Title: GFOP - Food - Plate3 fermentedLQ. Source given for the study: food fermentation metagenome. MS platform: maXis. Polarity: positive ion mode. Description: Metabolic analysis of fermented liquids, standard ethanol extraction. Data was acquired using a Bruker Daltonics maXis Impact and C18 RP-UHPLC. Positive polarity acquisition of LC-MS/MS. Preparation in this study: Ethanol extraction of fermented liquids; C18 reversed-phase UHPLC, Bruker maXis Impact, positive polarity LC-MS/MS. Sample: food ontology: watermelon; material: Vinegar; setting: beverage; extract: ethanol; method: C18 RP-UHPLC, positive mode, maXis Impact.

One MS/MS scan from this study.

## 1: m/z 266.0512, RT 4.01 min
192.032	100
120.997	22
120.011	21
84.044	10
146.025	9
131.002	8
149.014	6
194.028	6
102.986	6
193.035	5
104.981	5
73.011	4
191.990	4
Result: Ion C9H16NO4S2+, likely [M+H]+ of C9H15NO4S2; structure open. Class: Carboxylic acids and derivatives.
Chance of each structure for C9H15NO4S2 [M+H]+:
  C=CCSSCC(NC(=O)C(C)O)C(=O)O (in silico), p=0.18
  not listed, p=0.82
Assigned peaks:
  73.011 C3H5S+
  84.044 C4H6NO+
  120.011 C3H6NO2S+
  192.032 C6H10NO4S+ loss of C3H6S
  194.028 C9H8NO2S+ loss of H8O2S
